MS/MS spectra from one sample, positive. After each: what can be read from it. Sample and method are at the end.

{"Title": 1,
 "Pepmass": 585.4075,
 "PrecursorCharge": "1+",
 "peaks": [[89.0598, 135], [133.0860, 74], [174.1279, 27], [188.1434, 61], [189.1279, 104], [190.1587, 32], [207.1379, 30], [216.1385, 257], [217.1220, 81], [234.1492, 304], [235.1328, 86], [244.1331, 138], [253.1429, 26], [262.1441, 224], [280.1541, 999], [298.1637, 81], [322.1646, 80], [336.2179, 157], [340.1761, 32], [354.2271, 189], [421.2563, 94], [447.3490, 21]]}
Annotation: Fragments with one fitting formula: 133.0860 C6H13O3+, 89.0598 C4H9O2+. Eluted at 5.7 min.

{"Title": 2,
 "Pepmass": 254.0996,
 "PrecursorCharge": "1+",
 "peaks": [[87.0441, 549, "C4H7O2+ (C6H10NNaO3 lost)"], [172.0969, 999, "C8H14NO3+ (C2H3NaO2 lost)"], [186.1127, 33], [194.0790, 55, "C8H13NNaO3+ (C2H4O2 lost)"], [254.0996, 139, "C10H17NNaO5+ (precursor)"]]}
Annotation: [M+Na]+ of C10H17NO5; best candidate, uncertain: 2-[acetyl(2-acetyloxyethyl)amino]ethyl acetate, CC(=O)OCCN(CCOC(C)=O)C(C)=O. Class: Carboxylic acids and derivatives. Eluted at 5.7 min.
Chance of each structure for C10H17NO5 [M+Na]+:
  2-[acetyl(2-acetyloxyethyl)amino]ethyl acetate, CC(=O)OCCN(CCOC(C)=O)C(C)=O, p=0.65
  other, p=0.35

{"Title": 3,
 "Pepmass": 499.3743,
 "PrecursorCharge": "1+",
 "peaks": [[107.0492, 36], [121.1010, 35], [145.1014, 46, "C11H13+"], [147.1164, 38], [162.1279, 60, "C11H16N+"], [163.1118, 94, "C11H15O+"], [181.1223, 33], [190.1228, 232, "C12H16NO+"], [208.1333, 155, "C12H18NO2+"], [209.1177, 44, "C12H17O3+"], [218.1176, 83, "C13H16NO2+"], [236.1284, 792, "C13H18NO3+"], [254.1386, 999, "C13H20NO4+"], [310.2008, 177, "C17H28NO4+ (C10H23NO2 lost)"], [335.2182, 32], [366.2651, 41, "C21H36NO4+ (C6H15NO2 lost)"]]}
Annotation: Ion formula probably C27H51N2O6+. Eluted at 5.7 min.

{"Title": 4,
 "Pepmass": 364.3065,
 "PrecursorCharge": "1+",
 "peaks": [[85.1012, 71, "C6H13+"], [89.0598, 908], [133.0863, 168], [151.0967, 999, "C6H15O4+"], [179.0917, 30], [319.2841, 73, "C18H39O4+ (CH3NO lost)"]]}
Annotation: [M+NH4]+ of C19H38O5; a weak lead is 2-[2-(2-dodecoxyethoxy)ethoxy]ethyl formate, CCCCCCCCCCCCOCCOCCOCCOC=O or something close to it. Eluted at 5.7 min.
Chance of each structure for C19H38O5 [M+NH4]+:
  2-[2-(2-dodecoxyethoxy)ethoxy]ethyl formate, CCCCCCCCCCCCOCCOCCOCCOC=O, p=0.60
  other, p=0.40

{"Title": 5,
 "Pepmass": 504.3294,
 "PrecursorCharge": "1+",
 "peaks": [[91.0491, 54], [95.0853, 80, "C7H11+"], [145.0286, 129, "C9H5O2+"], [177.0547, 999, "C10H9O3+"], [217.9727, 61], [383.0540, 67], [444.3119, 96, "C27H42NO4+ (H5NaO2 lost)"], [504.3291, 547, "C27H47NNaO6+ (precursor)"]]}
Annotation: C27H47NNaO6+; most likely C27H47NO6 as [M+Na]+. No structure assigned. This scan alone may not settle the call. Eluted at 5.7 min.

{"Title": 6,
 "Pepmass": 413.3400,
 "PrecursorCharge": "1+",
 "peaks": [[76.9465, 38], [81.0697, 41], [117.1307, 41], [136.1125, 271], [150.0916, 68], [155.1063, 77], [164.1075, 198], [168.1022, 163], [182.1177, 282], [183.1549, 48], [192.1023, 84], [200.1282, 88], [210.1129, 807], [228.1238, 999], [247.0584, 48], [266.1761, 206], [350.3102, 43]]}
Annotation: Fragments with one fitting formula: 164.1075 C10H14NO+, 150.0916 C9H12NO+, 136.1125 C9H14N+. Eluted at 5.7 min.

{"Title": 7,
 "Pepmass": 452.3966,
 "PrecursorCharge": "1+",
 "peaks": [[85.1013, 104, "C6H13+"], [89.0598, 999], [107.0706, 30], [133.0861, 659], [149.0237, 27], [151.0961, 27], [155.0703, 26], [177.1116, 122], [195.1227, 33], [239.1489, 521, "C10H23O6+"], [435.3684, 91, "C24H51O6+ (NH3 lost)"]]}
Annotation: [M+NH4]+ of C24H50O6; probably CCCCCCCCCCCCCCOCCOCCOCCOCCOCCO or a near isomer. Class: Organooxygen compounds. Eluted at 5.7 min.
Chance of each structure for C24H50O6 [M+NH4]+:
  CCCCCCCCCCCCCCOCCOCCOCCOCCOCCO, p=0.75
  other, p=0.25

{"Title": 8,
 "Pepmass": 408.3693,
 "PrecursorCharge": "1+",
 "peaks": [[83.0857, 25], [85.1013, 146, "C6H13+"], [89.0598, 999], [97.1012, 30], [107.0703, 69, "C4H11O3+"], [133.0860, 443], [151.0965, 60, "C6H15O4+"], [177.1124, 88], [195.1228, 460, "C8H19O5+"], [391.3427, 279, "C22H47O5+ (NH3 lost)"]]}
Annotation: [M+NH4]+ of C22H46O5; a weak lead is 2-[2-[2-(2-tetradecoxyethoxy)ethoxy]ethoxy]ethanol, CCCCCCCCCCCCCCOCCOCCOCCOCCO or something close to it. Class: Organooxygen compounds. Eluted at 5.7 min.
Chance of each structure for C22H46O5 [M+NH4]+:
  2-[2-[2-(2-tetradecoxyethoxy)ethoxy]ethoxy]ethanol, CCCCCCCCCCCCCCOCCOCCOCCOCCO, p=0.69
  other, p=0.31

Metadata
Species: Zea mays
Mass spectrometer: Q-Exactive
Preparation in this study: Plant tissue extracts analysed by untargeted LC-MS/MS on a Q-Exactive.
Treatment: uninoculated control
Time: time point T3
Material: root
Project: Corn Time Laps II
